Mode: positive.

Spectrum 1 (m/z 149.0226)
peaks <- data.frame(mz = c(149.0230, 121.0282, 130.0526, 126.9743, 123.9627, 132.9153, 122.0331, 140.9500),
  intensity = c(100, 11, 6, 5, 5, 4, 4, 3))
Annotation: Tentative composition C8H5O3+. A better scan would help confirm this. RT = 306 s

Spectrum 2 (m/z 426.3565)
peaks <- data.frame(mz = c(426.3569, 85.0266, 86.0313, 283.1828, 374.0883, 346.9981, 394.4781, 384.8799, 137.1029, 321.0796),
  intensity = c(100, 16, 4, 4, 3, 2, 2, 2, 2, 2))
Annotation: Composition C25H48NO4+; not identified further. A better scan would help confirm this. RT = 301 s

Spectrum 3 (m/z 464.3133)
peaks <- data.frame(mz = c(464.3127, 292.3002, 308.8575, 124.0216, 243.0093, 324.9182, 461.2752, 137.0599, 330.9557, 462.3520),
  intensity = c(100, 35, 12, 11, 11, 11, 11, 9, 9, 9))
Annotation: Composition C23H47NO6P+; not identified further. A better scan would help confirm this. RT = 289 s

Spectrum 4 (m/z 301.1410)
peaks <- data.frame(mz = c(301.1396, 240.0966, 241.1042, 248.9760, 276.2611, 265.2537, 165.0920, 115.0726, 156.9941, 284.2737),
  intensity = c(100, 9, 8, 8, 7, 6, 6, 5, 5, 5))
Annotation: Composition C16H22NaO4+; not identified further. This ion alone may not settle the call. RT = 307 s

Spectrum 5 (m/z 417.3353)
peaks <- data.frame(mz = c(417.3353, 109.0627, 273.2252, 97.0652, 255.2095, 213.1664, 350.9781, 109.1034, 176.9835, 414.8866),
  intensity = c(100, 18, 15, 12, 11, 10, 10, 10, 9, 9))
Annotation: Tentative composition C27H45O3+. RT = 330 s

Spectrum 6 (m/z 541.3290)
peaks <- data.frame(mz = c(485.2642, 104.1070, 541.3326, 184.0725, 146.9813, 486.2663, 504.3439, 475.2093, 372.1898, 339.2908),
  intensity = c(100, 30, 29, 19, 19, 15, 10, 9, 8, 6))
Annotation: Mass differences fit C4H8 to 485.2642. Fragments with one fitting formula: 104.1070 C5H14NO+. No confident formula. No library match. RT = 278 s

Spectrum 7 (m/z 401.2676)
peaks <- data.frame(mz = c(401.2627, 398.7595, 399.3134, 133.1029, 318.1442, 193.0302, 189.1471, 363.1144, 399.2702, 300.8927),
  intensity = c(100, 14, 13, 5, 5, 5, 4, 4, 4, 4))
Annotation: Tentative composition C23H38NaO4+. This ion alone may not settle the call. RT = 370 s

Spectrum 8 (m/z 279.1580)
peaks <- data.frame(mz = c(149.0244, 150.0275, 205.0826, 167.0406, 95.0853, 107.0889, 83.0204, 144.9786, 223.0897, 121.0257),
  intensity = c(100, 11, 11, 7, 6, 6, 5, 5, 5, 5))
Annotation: Composition C16H23O4+; not identified further. A better scan would help confirm this. RT = 304 s

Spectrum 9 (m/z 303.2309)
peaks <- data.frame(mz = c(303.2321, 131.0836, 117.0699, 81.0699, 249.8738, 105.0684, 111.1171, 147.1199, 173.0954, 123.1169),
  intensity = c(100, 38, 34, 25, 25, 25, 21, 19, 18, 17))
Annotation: Composition C20H31O2+; not identified further. RT = 290 s

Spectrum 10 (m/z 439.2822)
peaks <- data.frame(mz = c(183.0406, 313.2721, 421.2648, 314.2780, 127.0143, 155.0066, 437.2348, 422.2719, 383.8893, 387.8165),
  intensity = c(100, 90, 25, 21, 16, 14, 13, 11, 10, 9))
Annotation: Tentative composition C21H44O7P+. Estimated probability 0.56. RT = 367 s.
Peak assignments: m/z 127.0143 C2H8O4P+; m/z 183.0406 C5H12O5P+; m/z 313.2721 C19H37O3+
Possible structures for C21H43O7P [M+H]+ (probability): 0.30 CCCCCCCCCCCCCCCC(=O)OCC(O)COP(=O)(O)OCC; 0.11 CCCCCCCCCCCCCCCC(=O)OCC(O)COP(=O)(OC)OC; 0.59 something else

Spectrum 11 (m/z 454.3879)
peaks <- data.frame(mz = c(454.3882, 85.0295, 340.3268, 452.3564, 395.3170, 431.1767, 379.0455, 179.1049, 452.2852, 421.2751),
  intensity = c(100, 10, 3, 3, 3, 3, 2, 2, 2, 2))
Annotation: Tentative composition C27H52NO4+. A better scan would help confirm this. RT = 369 s

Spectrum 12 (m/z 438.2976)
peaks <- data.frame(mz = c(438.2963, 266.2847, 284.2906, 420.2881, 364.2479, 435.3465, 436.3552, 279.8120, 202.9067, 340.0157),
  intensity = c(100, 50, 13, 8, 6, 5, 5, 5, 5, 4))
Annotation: A weak lead: LPE O-16:1, C21H44NO6P, [M+H]+. Estimated probability 0.58. RT = 274 s.
Peak assignments: m/z 266.2847 C18H36N+; m/z 420.2881 C21H43NO5P+ loss of H2O; m/z 438.2963 precursor

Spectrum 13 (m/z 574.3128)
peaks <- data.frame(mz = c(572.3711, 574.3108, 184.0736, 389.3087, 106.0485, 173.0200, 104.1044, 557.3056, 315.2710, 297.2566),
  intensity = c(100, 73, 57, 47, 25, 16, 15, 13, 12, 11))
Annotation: Composition C28H49NO9P+; not identified further. A better scan would help confirm this. RT = 288 s

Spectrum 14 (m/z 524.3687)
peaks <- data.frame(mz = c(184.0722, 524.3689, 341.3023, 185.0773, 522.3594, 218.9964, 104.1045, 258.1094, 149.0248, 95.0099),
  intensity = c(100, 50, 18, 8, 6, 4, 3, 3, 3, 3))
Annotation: Composition C26H55NO7P+; not identified further. A better scan would help confirm this. Estimated probability 0.97. RT = 306 s.
Peak assignments: m/z 184.0722 C5H15NO4P+; m/z 341.3023 C21H41O3+; m/z 524.3689 precursor

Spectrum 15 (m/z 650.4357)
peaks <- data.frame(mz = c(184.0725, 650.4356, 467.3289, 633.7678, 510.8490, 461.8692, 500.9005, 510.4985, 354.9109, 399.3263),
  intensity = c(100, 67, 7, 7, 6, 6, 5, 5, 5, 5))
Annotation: A weak lead: PC 25:1;O, C33H64NO9P, [M+H]+. A better scan would help confirm this. Estimated probability 0.68. RT = 356 s.
Peak assignments: m/z 184.0725 C5H15NO4P+; m/z 650.4356 precursor

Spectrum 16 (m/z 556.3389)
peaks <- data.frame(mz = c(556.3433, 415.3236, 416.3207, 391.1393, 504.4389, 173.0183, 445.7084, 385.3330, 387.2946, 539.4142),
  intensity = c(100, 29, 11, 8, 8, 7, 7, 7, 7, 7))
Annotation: No confident formula. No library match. RT = 308 s

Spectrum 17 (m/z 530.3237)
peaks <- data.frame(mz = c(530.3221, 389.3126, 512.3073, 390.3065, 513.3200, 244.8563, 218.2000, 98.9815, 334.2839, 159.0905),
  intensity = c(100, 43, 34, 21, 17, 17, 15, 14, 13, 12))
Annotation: Composition C27H49NO7P+; not identified further. A better scan would help confirm this. RT = 285 s

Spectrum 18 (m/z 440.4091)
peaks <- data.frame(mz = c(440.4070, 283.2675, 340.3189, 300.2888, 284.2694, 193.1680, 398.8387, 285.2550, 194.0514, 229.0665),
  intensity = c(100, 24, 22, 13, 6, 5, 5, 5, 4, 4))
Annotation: Tentative composition C27H54NO3+. RT = 329 s

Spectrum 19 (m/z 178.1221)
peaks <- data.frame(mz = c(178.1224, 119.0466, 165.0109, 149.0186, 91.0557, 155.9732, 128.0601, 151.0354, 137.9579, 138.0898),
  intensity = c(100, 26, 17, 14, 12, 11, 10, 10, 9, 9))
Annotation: Tentative composition C11H16NO+. RT = 289 s

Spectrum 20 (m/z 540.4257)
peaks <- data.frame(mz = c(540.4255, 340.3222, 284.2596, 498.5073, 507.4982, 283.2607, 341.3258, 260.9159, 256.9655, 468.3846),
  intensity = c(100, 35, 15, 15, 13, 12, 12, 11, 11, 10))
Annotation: Tentative composition C31H58NO6+. RT = 344 s

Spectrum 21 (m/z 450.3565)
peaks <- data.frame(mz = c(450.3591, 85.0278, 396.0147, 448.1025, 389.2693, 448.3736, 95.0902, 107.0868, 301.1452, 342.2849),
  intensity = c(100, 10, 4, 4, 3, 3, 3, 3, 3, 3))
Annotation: Tentative composition C27H48NO4+. RT = 302 s

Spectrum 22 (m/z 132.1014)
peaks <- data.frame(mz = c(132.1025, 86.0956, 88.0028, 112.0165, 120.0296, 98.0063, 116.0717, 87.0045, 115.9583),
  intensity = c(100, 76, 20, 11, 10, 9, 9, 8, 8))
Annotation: C6H14NO2+; most likely C6H13NO2 as [M+H]+. No structure assigned. RT = 352 s

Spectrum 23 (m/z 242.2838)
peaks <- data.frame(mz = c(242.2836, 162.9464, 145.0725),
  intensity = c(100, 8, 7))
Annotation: Composition C16H36N+; not identified further. A better scan would help confirm this. RT = 272 s

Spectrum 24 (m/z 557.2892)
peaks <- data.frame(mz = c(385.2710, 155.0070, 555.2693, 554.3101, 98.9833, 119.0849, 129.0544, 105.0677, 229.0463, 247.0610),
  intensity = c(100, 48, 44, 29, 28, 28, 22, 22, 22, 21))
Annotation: Fragments with one fitting formula: 129.0544 C6H9O3+, 119.0849 C9H11+. No confident formula. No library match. RT = 271 s

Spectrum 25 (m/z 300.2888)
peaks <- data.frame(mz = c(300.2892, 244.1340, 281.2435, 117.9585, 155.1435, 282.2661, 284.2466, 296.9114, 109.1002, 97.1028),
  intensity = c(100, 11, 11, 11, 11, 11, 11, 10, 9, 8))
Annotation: Tentative composition C18H38NO2+. RT = 352 s

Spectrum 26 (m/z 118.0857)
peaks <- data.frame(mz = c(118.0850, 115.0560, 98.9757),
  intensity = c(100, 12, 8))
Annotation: Composition C5H12NO2+; not identified further. A better scan would help confirm this. RT = 282 s

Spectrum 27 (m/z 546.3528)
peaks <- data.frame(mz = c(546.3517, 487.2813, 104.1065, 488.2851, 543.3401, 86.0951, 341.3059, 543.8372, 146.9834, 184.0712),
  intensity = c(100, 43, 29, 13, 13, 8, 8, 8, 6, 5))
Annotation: Composition C26H54NNaO7P+; not identified further. RT = 319 s

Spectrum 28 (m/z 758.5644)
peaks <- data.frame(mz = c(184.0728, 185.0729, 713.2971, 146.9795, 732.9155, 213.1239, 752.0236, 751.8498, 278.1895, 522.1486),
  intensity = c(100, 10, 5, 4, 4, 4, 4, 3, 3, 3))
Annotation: A weak lead: PC 34:2, C42H80NO8P, [M+H]+. A better scan would help confirm this. Estimated probability 0.60. RT = 362 s.
Peak assignments: m/z 184.0728 C5H15NO4P+

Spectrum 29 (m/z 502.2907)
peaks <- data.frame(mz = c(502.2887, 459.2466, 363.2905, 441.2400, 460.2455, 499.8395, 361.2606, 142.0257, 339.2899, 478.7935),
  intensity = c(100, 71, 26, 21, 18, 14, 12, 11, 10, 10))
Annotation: Likely the lipid LPE 18:1 (C23H46NO7P, [M+Na]+). Estimated probability 0.72. RT = 274 s.
Peak assignments: m/z 339.2899 C21H39O3+; m/z 459.2466 C21H41NaO7P+ loss of C2H5N

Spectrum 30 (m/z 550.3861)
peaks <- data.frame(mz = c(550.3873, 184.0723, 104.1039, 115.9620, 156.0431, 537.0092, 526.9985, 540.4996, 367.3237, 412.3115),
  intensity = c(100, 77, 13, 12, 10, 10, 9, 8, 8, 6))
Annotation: A weak lead: LPC 20:1, C28H56NO7P, [M+H]+. Estimated probability 0.58. RT = 334 s.
Peak assignments: m/z 156.0431 C10H6NO+; m/z 184.0723 C5H15NO4P+; m/z 367.3237 C26H41N+•; m/z 550.3873 precursor

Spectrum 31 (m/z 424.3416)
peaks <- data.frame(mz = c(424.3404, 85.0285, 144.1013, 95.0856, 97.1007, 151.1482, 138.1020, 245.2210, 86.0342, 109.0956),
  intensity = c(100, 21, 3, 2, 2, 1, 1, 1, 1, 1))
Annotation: Composition C25H46NO4+; not identified further. A better scan would help confirm this. Estimated probability 0.95. RT = 267 s.
Peak assignments: m/z 85.0285 C4H5O2+; m/z 95.0856 C7H11+; m/z 97.1007 C7H13+; m/z 144.1013 C7H14NO2+; m/z 151.1482 C11H19+; m/z 424.3404 precursor

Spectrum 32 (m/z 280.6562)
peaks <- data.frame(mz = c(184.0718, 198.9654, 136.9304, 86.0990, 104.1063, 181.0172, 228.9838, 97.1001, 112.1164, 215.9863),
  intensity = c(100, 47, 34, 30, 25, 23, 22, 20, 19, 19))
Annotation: No confident formula. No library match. RT = 278 s

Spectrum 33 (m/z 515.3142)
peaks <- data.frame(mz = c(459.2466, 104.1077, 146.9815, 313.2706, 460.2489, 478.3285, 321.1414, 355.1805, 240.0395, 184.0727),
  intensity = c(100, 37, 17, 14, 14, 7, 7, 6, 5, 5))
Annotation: Tentative composition C26H47N2O6S+. This ion alone may not settle the call. Some main peaks are unassigned, so the spectrum may be mixed. RT = 264 s

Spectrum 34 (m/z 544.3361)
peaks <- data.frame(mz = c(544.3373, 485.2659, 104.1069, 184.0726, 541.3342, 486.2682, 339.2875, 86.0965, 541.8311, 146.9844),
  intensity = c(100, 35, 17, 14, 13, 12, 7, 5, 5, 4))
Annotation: Composition C26H52NNaO7P+; not identified further. RT = 279 s

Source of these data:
Organism or sample type: Mus musculus
Instrument: Bruker impact HD (Q-TOF)
Study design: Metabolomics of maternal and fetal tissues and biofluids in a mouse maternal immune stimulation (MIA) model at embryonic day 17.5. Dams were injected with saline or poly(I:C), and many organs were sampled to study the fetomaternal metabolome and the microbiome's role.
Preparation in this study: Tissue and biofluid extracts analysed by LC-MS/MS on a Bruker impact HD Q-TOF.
Time: embryonic day 17.5
Title: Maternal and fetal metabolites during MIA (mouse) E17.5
